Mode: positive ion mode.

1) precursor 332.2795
332.2798,1.00 <C18H38NO4+ precursor>
330.1858,0.07
292.1987,0.09
279.2265,0.12
278.1298,0.05
273.1444,0.09
271.0811,0.06
269.1856,0.08
257.1875,0.08
255.2431,0.07
253.2145,0.05 <C16H29O2+>
246.2468,0.04
245.2318,0.06
242.2447,0.05
227.9961,0.08
221.0535,0.06
219.0897,0.06
215.1260,0.05
213.2450,0.09
207.0628,0.05
195.1383,0.05
194.0447,0.07
190.1406,0.07
172.9485,0.05
171.1373,0.07 <C10H19O2+>
153.1225,0.05
150.0920,0.07 <C9H12NO+>
149.1325,0.13 <C11H17+>
139.0742,0.07 <C8H11O2+>
135.1151,0.19
123.1170,0.08 <C9H15+>
115.0803,0.06
107.0853,0.12 <C8H11+>
95.0806,0.05
88.0454,0.07
87.0431,0.75 <C4H7O2+>
Call: Best ion formula, uncertain: C18H38NO4+. It comes off at 5.3 min.

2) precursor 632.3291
630.3502,0.12
629.3624,0.20
575.8519,0.08
557.2869,0.16
556.2842,0.25 <C28H44O11+•>
555.2765,0.64 <C28H43O11+>
553.3202,0.08
498.2812,0.08
497.2783,0.10
484.3116,0.08 <C22H46NO10+>
453.2510,0.09
435.1999,0.08
375.2238,0.22
321.1387,0.11
319.2263,0.09 <C20H31O3+>
315.1946,0.33 <C20H27O3+>
255.1753,1.00 <C18H23O+>
228.1850,0.11
213.1668,0.08
199.1297,0.09
197.1336,0.35
185.1335,0.08
183.1100,0.08
172.1226,0.09
171.1366,0.17 <C10H19O2+>
171.1164,0.27 <C13H15+>
161.0959,0.16 <C11H13O+>
147.0806,0.09 <C10H11O+>
143.0851,0.09 <C11H11+>
133.1001,0.11 <C10H13+>
131.0747,0.08
129.0703,0.10 <C10H9+>
111.0784,0.09
95.0851,0.10 <C7H11+>
93.0685,0.09
89.0586,0.10 <C4H9O2+>
Call: Best ion formula, uncertain: C30H50NO13+. A better scan would help confirm this. It comes off at 5.3 min.

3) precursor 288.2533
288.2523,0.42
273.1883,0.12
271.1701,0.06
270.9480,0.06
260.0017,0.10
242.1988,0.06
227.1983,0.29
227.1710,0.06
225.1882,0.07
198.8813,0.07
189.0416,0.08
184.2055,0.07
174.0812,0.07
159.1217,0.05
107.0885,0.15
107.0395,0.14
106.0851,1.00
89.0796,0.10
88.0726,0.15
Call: Lauryl diethanolamide, CCCCCCCCCCCC(=O)N(CCO)CCO or a close isomer (C16H33NO3, [M+H]+). It comes off at 5.3 min.

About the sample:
Species: Homo sapiens
MS platform: maXis
Preparation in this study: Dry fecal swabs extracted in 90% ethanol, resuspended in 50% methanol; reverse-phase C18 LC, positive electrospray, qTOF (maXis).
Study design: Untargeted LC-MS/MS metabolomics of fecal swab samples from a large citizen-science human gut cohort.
Material: feces
Extract: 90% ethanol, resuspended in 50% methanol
Project: AmericanGut3K dataset
Tags: Fecal
